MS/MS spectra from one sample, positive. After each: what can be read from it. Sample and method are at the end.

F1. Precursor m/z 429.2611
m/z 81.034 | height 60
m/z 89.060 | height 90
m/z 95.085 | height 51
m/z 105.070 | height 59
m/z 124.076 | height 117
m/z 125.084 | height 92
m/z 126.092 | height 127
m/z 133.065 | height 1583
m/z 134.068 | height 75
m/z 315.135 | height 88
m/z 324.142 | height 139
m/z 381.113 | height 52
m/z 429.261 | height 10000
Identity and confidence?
[M+Na]+ of C24H38O5; a weak lead is 3-alpha-7-beta-12-keto, CC(CCC(=O)O)C1CCC2C3C(O)CC4CC(O)CCC4(C)C3CC(=O)C12C or something close to it. Another ion of the same compound would help confirm this. Estimated probability 0.69. RT = 4.6 min

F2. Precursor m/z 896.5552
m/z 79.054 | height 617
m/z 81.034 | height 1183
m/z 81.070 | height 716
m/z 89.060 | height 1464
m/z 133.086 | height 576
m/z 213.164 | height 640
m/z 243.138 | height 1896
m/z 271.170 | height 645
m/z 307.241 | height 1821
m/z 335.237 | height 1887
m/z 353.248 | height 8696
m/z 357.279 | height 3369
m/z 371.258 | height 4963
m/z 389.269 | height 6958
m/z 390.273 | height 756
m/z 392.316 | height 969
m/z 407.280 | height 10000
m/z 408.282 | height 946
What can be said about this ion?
Small ions: 89.060 C4H9O2+, 81.070 C6H9+, 81.034 C5H5O+, 79.054 C6H7+. RT = 4.6 min

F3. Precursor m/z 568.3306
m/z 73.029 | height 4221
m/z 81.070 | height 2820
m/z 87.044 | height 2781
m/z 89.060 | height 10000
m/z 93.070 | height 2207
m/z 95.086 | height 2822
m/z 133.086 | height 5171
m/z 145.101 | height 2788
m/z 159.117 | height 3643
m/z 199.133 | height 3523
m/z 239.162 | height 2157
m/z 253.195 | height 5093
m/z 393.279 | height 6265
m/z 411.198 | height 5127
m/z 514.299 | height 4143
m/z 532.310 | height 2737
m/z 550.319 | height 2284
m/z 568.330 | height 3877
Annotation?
Composition C30H50NO7S+; not identified further. A better scan would help confirm this. Estimated probability 0.90. RT = 4.6 min

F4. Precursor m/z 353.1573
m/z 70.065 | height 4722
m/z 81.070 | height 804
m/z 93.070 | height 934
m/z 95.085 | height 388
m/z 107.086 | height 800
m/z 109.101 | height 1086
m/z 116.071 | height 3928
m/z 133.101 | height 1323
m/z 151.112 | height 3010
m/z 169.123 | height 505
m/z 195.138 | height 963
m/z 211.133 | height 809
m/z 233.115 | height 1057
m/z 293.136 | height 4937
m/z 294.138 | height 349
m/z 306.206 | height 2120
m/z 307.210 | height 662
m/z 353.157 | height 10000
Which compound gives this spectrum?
Precursor loses C2H4O2 to 293.136. Small ions: 151.112 C10H15O+, 116.071 C5H10NO2+, 109.101 C8H13+, 93.070 C7H9+, 70.065 C4H8N+. RT = 4.7 min

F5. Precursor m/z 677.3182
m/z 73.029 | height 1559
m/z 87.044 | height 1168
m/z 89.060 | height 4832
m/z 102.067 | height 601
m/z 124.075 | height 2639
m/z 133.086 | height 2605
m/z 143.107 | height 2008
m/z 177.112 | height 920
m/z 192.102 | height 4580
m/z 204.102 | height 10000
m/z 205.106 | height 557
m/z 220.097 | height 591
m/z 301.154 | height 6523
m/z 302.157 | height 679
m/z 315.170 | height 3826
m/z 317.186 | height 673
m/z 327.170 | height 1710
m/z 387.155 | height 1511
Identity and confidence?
Small ions: 143.107 C8H15O2+, 89.060 C4H9O2+, 87.044 C4H7O2+, 73.029 C3H5O2+. RT = 4.7 min

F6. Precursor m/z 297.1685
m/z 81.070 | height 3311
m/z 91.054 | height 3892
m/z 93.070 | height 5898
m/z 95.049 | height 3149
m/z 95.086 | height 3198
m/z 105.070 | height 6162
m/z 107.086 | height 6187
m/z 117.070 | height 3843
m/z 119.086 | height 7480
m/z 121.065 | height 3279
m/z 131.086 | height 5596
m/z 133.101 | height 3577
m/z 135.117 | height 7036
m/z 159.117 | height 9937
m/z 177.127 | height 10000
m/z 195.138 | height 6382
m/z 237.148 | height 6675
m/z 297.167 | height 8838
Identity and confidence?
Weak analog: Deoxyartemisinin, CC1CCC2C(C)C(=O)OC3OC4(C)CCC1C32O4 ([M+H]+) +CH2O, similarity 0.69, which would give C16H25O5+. Ranked ion formulas (unconfirmed): C16H25O5+, score 0.52. Precursor loses C2H4O2 to 237.148, C6H10O5 to 135.117. Small ions: 159.117 C12H15+, 135.117 C10H15+, 119.086 C9H11+, 107.086 C8H11+, 105.070 C8H9+. RT = 4.7 min

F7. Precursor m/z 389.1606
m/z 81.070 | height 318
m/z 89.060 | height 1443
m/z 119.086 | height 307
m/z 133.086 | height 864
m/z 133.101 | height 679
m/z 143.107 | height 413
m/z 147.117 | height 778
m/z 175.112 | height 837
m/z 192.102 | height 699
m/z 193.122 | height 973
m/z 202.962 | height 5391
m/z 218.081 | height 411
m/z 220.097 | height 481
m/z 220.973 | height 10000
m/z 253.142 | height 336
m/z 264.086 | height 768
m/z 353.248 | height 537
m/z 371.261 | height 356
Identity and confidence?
Ion formula probably C16H30NaO7S+. Estimated probability 0.56. RT = 4.7 min.
Chance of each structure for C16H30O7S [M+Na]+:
  1,4-di(hexan-2-yloxy)-1,4-dioxobutane-2-sulfonic acid, CCCCC(C)OC(=O)CC(C(=O)OC(C)CCCC)S(=O)(=O)O (10%)
  CC(C)CC(C)OC(=O)CC(C(=O)OC(C)CC(C)C)S(=O)(=O)O (5%)
  other (85%)

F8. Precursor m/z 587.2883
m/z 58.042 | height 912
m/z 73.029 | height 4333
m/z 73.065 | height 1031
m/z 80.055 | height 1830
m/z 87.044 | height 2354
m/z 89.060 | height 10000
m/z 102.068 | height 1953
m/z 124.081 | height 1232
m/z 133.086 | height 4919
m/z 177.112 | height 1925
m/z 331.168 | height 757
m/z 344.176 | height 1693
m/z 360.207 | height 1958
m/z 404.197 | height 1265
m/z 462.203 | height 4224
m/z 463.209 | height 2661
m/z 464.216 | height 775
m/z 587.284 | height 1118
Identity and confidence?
Likely formula C33H38N4O6 ([M+H]+, ion C33H39N4O6+). Likely class: Tetrapyrroles and derivatives. A better scan would help confirm this. Estimated probability 0.79. RT = 4.7 min

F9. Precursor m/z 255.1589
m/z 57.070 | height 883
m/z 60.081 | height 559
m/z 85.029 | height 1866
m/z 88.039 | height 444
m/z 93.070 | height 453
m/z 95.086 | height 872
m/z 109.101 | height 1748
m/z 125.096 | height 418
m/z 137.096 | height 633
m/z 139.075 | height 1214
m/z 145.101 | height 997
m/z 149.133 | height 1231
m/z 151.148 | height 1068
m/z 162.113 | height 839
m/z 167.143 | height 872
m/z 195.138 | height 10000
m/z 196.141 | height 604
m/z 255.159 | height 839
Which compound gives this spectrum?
Likely formula C14H22O4 ([M+H]+, ion C14H23O4+). Estimated probability 0.88. RT = 4.7 min

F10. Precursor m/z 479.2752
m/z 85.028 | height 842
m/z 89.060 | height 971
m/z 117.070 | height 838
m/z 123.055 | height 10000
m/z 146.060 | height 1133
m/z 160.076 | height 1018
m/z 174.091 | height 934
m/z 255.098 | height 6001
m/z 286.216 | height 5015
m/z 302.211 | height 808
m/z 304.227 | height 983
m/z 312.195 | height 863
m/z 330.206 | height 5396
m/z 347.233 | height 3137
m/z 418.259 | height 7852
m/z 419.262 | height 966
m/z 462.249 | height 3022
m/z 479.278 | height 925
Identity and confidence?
Ion formula probably C25H39N2O7+. Estimated probability 0.88. RT = 4.7 min

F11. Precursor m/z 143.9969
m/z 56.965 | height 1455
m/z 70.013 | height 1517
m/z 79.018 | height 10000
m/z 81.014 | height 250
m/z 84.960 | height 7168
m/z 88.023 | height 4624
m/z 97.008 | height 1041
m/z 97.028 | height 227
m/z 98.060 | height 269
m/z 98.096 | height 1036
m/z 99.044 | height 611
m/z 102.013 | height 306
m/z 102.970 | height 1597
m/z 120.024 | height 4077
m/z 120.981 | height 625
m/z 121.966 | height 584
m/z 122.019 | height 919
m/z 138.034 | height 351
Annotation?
Small ions: 79.018 C5H3O+. RT = 4.7 min

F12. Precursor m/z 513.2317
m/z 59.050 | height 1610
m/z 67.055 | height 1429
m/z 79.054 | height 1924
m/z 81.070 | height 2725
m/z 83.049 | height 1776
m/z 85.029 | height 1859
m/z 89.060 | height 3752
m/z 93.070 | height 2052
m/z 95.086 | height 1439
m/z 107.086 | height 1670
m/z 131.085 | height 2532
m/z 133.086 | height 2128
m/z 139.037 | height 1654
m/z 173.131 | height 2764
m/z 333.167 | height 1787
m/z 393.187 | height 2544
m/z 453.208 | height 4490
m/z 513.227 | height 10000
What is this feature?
Precursor loses C6H12O6 to 333.167. Small ions: 131.085 C10H11+, 93.070 C7H9+, 89.060 C4H9O2+, 81.070 C6H9+, 79.054 C6H7+. RT = 4.7 min

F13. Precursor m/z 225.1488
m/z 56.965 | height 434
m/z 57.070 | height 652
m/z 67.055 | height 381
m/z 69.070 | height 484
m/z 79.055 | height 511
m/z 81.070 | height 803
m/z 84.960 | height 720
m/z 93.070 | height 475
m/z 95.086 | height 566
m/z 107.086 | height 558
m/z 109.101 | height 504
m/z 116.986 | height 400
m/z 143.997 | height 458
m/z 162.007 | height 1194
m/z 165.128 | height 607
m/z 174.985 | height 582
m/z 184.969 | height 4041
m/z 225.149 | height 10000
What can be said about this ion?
Ion formula probably C13H21O3+. RT = 4.7 min

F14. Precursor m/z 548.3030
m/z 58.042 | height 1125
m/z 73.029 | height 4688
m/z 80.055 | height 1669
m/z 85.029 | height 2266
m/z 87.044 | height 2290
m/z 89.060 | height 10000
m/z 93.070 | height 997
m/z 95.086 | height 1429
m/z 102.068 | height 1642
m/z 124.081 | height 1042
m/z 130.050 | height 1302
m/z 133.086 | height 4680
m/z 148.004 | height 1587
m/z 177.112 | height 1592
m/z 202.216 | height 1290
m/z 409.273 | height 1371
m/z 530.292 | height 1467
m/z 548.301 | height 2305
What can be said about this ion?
Composition C30H46NO6S+; not identified further. A better scan would help confirm this. Estimated probability 0.92. RT = 4.7 min

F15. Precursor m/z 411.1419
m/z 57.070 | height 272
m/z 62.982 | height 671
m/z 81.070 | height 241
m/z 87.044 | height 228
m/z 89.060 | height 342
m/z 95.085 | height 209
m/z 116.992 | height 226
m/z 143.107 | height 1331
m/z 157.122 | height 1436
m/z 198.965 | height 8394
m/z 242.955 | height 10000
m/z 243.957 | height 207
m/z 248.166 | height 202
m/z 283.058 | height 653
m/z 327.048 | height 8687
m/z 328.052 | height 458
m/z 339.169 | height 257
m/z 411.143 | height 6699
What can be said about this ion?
Ranked ion formulas (unconfirmed): C16H28O10P+, score 0.26. Small ions: 157.122 C9H17O2+, 143.107 C8H15O2+. RT = 4.7 min

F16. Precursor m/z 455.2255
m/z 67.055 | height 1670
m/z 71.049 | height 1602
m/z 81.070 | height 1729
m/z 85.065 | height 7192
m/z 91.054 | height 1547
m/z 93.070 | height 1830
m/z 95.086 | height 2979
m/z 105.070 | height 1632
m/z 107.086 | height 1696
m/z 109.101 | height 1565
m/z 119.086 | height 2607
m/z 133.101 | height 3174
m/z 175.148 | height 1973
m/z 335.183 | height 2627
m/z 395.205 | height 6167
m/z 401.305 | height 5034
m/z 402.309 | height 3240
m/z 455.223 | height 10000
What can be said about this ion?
Likely formula C21H36O9 ([M+Na]+, ion C21H36NaO9+). Estimated probability 0.77. RT = 4.7 min

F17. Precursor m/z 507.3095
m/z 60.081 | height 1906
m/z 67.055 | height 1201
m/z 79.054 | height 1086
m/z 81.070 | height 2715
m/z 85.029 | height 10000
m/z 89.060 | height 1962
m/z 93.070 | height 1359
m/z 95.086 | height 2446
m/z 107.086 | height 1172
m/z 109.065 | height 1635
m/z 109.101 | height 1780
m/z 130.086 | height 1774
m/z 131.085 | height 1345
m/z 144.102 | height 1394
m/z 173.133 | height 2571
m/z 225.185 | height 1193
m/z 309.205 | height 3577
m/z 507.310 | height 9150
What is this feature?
Ion formula probably C24H47N2O7S+. Another ion of the same compound would help confirm this. Estimated probability 0.61. RT = 4.7 min

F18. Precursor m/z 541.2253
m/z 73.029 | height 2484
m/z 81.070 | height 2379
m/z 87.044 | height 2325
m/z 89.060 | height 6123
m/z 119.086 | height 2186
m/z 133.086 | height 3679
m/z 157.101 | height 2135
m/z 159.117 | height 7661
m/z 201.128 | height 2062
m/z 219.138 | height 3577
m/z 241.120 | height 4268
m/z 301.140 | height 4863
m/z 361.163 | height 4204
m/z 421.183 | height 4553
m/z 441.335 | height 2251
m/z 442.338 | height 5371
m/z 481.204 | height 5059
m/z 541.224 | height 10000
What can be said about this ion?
Ion formula probably C24H38NaO12+. Estimated probability 0.52. RT = 4.8 min

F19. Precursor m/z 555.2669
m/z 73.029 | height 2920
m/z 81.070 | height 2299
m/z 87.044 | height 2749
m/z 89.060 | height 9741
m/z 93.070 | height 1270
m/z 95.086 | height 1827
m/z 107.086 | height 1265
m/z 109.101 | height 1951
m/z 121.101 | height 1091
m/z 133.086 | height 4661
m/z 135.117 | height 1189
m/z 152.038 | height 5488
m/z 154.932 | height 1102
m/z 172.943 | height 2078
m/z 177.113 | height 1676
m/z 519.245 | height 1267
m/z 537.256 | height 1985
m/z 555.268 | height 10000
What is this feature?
Precursor loses H2O to 537.256, 2 H2O to 519.245. Small ions: 109.101 C8H13+, 89.060 C4H9O2+, 87.044 C4H7O2+, 81.070 C6H9+, 73.029 C3H5O2+. RT = 4.8 min

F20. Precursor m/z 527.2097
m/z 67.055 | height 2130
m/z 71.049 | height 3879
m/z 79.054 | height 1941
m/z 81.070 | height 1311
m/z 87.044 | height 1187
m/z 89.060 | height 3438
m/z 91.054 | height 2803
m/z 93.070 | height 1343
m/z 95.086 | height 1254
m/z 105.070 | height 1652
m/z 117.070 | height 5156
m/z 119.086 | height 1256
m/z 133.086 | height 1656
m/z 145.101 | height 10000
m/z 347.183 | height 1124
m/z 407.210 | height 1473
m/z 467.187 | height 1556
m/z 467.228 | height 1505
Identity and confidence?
Ranked ion formulas (unconfirmed): C29H35O7S+, score 0.30; C23H36NaO12+, score 0.22; C20H35N2O14+, score 0.12. Small ions: 145.101 C11H13+, 117.070 C9H9+, 91.054 C7H7+, 89.060 C4H9O2+, 71.049 C4H7O+. RT = 4.8 min

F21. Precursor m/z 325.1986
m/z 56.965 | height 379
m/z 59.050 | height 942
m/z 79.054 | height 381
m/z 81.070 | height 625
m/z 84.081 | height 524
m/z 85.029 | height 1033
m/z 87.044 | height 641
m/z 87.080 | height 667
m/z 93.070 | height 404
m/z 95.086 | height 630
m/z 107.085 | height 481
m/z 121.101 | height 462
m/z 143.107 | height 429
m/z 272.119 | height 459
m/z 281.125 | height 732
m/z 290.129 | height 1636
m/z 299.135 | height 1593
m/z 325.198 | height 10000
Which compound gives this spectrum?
Small ions: 95.086 C7H11+, 87.080 C5H11O+, 87.044 C4H7O2+, 85.029 C4H5O2+, 59.050 C3H7O+. RT = 4.8 min

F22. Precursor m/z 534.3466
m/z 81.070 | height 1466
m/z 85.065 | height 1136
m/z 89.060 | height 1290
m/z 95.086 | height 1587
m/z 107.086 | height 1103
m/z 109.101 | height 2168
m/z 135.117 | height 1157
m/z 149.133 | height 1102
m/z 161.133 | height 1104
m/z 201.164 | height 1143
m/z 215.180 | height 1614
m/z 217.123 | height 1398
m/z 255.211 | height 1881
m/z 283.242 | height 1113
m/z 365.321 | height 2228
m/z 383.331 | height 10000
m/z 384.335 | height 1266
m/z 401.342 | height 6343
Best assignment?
Ion formula probably C27H52NO7S+. Estimated probability 0.54. RT = 4.8 min

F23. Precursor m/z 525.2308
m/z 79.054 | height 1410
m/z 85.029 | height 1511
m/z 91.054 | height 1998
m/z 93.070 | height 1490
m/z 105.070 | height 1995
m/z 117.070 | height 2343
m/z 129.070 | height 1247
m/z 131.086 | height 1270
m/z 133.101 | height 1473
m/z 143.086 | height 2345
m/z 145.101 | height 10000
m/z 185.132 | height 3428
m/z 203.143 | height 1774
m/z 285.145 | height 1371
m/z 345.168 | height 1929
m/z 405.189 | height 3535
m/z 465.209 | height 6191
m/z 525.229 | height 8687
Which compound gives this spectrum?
Likely formula C24H38O11 ([M+Na]+, ion C24H38NaO11+). Estimated probability 0.77. RT = 4.8 min

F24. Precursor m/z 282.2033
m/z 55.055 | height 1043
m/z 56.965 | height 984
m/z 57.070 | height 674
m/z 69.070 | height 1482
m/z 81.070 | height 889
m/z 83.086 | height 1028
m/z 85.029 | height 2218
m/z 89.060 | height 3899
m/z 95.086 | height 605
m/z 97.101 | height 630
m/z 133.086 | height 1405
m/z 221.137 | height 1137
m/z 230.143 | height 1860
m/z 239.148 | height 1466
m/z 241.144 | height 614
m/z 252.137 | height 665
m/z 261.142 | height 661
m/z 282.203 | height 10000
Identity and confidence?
Small ions: 89.060 C4H9O2+, 83.086 C6H11+, 81.070 C6H9+, 69.070 C5H9+, 55.055 C4H7+. RT = 4.8 min

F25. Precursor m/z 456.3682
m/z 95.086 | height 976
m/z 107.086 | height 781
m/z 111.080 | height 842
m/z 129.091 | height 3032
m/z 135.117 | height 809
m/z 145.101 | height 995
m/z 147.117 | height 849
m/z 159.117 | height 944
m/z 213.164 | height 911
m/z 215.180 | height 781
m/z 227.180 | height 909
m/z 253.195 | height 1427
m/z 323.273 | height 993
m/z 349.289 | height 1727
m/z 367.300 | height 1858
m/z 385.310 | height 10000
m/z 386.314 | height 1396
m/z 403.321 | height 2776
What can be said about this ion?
[M+NH4]+ of C26H46O5; a weak lead is CC(O)C(O)CCC(C)C1CCC2C3C(O)CC4CC(O)CCC4(C)C3CC(O)C12C or something close to it. Likely class: Steroids and steroid derivatives. Estimated probability 0.52. RT = 4.8 min.
Chance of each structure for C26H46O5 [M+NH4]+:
  CC(O)C(O)CCC(C)C1CCC2C3C(O)CC4CC(O)CCC4(C)C3CC(O)C12C (22%)
  CC(CCC(O)CCO)C1CCC2C3C(O)CC4CC(O)CCC4(C)C3CC(O)C12C (13%)
  other (65%)

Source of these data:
Sample origin: Homo sapiens
Mass spectrometer: Q Exactive
Study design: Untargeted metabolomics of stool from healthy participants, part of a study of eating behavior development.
Extract: ethanol-water (9:1)
Clinical group: healthy
Material: stool
Method: C18 RP-UHPLC, Q Exactive, positive mode
Data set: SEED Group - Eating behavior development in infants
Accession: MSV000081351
